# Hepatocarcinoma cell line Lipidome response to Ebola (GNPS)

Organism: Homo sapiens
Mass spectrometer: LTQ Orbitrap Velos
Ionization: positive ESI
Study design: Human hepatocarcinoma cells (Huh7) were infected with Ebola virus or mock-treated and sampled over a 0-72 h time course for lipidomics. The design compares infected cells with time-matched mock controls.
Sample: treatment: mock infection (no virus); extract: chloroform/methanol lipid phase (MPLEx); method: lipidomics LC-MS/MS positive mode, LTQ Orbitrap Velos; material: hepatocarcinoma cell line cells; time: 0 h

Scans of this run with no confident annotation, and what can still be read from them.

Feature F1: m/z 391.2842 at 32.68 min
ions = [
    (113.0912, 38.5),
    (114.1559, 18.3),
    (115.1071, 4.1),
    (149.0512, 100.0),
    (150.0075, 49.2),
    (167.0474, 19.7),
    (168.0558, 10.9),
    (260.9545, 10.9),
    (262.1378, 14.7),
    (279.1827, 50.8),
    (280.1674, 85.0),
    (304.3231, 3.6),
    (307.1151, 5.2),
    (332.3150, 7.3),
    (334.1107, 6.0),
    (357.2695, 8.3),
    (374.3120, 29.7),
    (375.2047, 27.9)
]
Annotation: Ion formula probably C24H39O4+. This scan alone may not settle the call. Much of the strong signal is not assigned to this ion.

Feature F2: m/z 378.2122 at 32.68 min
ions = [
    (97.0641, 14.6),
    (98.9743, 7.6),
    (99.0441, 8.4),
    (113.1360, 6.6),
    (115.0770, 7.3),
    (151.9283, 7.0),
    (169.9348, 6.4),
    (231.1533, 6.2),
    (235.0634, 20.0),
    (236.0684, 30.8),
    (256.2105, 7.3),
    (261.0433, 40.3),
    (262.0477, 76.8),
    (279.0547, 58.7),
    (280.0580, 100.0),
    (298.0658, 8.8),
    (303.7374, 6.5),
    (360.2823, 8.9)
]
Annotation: Ion formula probably C17H32NO8+. This spectrum alone may not be enough to confirm it.

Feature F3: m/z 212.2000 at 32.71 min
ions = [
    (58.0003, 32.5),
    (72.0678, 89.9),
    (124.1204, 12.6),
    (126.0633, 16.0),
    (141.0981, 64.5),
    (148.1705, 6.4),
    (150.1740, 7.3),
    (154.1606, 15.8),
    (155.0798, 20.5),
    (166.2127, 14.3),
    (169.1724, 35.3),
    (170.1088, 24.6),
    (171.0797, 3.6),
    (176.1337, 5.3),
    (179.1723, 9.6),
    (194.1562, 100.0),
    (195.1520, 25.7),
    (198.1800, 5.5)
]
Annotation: Ion formula probably C13H26NO+. This scan alone may not settle the call. Much of the strong signal is not assigned to this ion.

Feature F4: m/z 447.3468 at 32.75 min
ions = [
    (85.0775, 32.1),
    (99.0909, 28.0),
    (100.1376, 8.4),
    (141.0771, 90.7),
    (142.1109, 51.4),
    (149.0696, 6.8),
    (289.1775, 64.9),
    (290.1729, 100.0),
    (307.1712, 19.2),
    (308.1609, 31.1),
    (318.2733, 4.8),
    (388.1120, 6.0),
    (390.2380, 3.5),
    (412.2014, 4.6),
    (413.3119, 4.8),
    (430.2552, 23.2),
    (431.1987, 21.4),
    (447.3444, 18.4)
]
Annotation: Ion formula probably C28H47O4+. This scan alone may not settle the call. Much of the strong signal is not assigned to this ion.

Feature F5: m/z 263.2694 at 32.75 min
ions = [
    (104.9923, 25.0),
    (132.1386, 100.0, "C7H18NO+"),
    (245.1537, 2.2),
    (245.2270, 2.3)
]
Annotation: Ion formula probably C14H35N2O2+.

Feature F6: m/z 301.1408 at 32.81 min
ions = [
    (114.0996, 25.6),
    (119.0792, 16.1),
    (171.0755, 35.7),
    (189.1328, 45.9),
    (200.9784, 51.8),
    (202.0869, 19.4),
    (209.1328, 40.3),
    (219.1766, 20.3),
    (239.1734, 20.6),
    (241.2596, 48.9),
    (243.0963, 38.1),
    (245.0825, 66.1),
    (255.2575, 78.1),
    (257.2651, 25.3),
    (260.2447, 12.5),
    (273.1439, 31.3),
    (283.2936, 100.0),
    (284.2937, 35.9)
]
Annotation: Composition C16H22NaO4+; not identified further. Another ion of the same compound would help confirm this.

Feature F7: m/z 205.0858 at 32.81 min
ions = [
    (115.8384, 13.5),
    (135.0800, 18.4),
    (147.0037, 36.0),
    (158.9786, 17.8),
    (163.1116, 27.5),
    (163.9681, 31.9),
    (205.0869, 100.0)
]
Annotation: Ion formula probably C12H13O3+. This scan alone may not settle the call.

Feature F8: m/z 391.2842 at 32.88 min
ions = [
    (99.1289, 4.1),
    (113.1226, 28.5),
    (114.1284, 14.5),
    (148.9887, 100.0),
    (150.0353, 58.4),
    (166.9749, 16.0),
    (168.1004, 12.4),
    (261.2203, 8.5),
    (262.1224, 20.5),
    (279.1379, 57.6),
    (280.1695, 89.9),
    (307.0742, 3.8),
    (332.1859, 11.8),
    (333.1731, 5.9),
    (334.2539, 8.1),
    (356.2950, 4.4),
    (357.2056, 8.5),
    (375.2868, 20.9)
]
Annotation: Composition C24H39O4+; not identified further. This scan alone may not settle the call. Much of the strong signal is not assigned to this ion.

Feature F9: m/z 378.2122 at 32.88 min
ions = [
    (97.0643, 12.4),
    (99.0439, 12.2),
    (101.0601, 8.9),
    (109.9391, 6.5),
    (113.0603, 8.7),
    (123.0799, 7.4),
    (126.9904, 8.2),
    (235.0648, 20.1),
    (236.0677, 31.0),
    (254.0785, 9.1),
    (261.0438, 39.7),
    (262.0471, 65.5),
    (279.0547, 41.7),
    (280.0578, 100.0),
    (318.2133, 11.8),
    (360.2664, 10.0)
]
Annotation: Ion formula probably C17H32NO8+. This spectrum alone may not be enough to confirm it.

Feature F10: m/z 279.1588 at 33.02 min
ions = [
    (109.1031, 3.3),
    (123.8815, 2.8),
    (125.0625, 2.9),
    (137.0976, 2.8),
    (149.0235, 100.0, "C8H5O3+"),
    (160.8719, 2.6),
    (162.9394, 2.8),
    (181.7863, 3.3),
    (259.2057, 2.6),
    (279.1565, 14.0, "C16H23O4+ (precursor)")
]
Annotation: Ion C16H23O4+, likely [M+H]+ of C16H22O4; structure open. This scan alone may not settle the call.
Chance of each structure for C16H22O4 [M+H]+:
Dibutyl phthalate, CCCCOC(=O)c1ccccc1C(=O)OCCCC (25%)
Octyl hydrogen phthalate, CCCCCCCCOC(=O)c1ccccc1C(=O)O (6%)
Diisobutyl phthalate, CC(C)COC(=O)c1ccccc1C(=O)OCC(C)C (6%)
other (63%)

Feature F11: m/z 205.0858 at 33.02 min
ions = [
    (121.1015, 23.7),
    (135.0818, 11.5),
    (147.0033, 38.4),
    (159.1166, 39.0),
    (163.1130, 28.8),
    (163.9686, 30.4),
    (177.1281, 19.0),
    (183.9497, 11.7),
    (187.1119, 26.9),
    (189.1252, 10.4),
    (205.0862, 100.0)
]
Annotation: Ion formula probably C12H13O3+. This scan alone may not settle the call.

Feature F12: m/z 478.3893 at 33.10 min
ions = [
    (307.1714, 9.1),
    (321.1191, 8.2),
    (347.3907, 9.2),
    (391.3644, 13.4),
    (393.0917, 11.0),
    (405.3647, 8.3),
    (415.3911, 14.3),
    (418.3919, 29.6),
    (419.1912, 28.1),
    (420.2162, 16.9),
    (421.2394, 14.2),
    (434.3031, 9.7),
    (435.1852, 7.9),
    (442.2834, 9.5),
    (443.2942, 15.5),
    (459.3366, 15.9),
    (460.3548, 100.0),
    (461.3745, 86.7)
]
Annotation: Ion formula probably C29H52NO4+. This scan alone may not settle the call.

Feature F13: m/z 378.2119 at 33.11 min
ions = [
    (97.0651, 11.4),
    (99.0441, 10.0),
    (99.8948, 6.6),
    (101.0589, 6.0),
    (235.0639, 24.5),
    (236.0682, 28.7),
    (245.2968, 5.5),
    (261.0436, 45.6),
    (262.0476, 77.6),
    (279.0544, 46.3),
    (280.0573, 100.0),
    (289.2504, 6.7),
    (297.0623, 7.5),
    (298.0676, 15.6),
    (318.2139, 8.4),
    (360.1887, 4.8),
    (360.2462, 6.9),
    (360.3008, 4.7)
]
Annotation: By mass alone: 99.0441 C5H7O2+, 97.0651 C6H9O+. Formula: undetermined. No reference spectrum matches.

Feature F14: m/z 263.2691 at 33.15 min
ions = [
    (104.9922, 26.0),
    (132.1385, 100.0, "C7H18NO+"),
    (245.2271, 3.3)
]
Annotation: Ion formula probably C14H35N2O2+.

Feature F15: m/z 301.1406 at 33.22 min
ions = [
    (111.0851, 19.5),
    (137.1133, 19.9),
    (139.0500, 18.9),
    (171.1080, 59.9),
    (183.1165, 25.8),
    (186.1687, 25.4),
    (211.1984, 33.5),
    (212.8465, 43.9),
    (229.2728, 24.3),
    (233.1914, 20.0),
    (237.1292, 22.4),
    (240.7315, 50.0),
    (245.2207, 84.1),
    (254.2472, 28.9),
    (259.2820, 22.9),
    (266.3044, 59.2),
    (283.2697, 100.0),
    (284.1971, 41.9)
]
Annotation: Composition C16H22NaO4+; not identified further. Another ion of the same compound would help confirm this.

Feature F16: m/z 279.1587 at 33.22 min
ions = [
    (98.1113, 2.5),
    (113.1010, 2.1),
    (149.0235, 100.0, "C8H5O3+"),
    (279.1552, 13.6)
]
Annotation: Ion C16H23O4+, likely [M+H]+ of C16H22O4; structure open.
Chance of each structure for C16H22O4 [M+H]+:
Octyl hydrogen phthalate, CCCCCCCCOC(=O)c1ccccc1C(=O)O (26%)
Dibutyl phthalate, CCCCOC(=O)c1ccccc1C(=O)OCCCC (8%)
Diisobutyl phthalate, CC(C)COC(=O)c1ccccc1C(=O)OCC(C)C (7%)
other (59%)

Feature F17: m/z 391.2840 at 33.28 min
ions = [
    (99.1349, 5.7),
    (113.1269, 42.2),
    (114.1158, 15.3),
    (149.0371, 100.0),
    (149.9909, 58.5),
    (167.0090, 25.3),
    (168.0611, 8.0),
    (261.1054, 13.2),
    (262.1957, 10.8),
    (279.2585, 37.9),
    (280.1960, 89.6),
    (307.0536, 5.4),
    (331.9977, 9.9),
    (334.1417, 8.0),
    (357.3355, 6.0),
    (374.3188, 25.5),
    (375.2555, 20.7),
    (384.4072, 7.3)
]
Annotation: Ion formula probably C24H39O4+. This scan alone may not settle the call. Much of the strong signal is not assigned to this ion.

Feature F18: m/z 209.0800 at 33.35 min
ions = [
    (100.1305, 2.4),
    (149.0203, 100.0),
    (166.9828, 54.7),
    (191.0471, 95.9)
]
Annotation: Ion formula probably C11H13O4+. This scan alone may not settle the call. Much of the strong signal is not assigned to this ion.

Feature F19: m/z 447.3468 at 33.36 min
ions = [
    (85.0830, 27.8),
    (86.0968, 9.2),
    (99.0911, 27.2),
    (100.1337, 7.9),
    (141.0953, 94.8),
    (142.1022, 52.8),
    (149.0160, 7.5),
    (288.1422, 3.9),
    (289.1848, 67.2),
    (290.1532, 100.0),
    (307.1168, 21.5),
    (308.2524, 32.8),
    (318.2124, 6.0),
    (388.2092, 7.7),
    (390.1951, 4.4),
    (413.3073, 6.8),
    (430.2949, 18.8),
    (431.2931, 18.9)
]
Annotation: Ion formula probably C28H47O4+. Much of the strong signal is not assigned to this ion.

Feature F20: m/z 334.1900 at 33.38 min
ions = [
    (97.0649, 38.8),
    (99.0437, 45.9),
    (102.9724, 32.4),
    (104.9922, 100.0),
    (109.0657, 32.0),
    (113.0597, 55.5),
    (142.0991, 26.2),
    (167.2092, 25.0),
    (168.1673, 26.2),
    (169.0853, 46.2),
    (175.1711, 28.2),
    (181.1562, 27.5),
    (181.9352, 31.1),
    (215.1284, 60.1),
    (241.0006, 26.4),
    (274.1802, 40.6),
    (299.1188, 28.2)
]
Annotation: By mass alone: 113.0597 C6H9O2+, 97.0649 C6H9O+. Formula: undetermined. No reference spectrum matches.

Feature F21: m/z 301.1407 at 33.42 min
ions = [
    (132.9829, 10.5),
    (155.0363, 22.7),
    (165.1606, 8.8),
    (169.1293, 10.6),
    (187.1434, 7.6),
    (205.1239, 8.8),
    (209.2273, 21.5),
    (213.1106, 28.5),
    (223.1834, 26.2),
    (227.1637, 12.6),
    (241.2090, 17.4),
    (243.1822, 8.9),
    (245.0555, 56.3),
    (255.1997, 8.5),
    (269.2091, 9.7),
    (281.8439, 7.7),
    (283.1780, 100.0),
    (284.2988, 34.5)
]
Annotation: Composition C16H22NaO4+; not identified further. Another ion of the same compound would help confirm this.

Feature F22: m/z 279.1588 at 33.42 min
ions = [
    (142.0352, 2.5),
    (149.0235, 100.0, "C8H5O3+"),
    (191.1045, 3.0),
    (244.2772, 2.8),
    (279.1566, 13.0, "C16H23O4+ (precursor)")
]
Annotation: Ion C16H23O4+, likely [M+H]+ of C16H22O4; structure open.
Chance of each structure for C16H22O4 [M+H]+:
Dibutyl phthalate, CCCCOC(=O)c1ccccc1C(=O)OCCCC (27%)
Diisobutyl phthalate, CC(C)COC(=O)c1ccccc1C(=O)OCC(C)C (7%)
Octyl hydrogen phthalate, CCCCCCCCOC(=O)c1ccccc1C(=O)O (7%)
other (59%)

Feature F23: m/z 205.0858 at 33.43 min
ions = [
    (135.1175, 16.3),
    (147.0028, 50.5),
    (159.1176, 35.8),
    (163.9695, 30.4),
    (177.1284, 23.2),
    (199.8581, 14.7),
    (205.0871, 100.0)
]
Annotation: Composition C12H13O3+; not identified further. This scan alone may not settle the call.

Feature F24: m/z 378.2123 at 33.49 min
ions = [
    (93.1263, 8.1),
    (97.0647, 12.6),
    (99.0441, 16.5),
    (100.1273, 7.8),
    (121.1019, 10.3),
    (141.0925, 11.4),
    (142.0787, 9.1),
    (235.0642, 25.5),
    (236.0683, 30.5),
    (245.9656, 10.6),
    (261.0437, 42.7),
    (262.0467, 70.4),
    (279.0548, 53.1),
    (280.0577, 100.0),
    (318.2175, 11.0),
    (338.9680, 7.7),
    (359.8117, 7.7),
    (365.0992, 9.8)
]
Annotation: Ion formula probably C17H32NO8+. This spectrum alone may not be enough to confirm it.

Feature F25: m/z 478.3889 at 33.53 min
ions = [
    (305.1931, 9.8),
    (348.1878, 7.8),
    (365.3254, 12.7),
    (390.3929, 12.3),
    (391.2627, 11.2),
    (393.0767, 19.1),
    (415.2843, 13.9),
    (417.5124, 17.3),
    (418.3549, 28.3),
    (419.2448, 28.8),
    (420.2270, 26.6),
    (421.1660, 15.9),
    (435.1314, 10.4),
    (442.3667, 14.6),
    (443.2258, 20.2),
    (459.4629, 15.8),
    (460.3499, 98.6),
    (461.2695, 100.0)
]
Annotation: Ion formula probably C29H52NO4+. Much of the strong signal is not assigned to this ion.
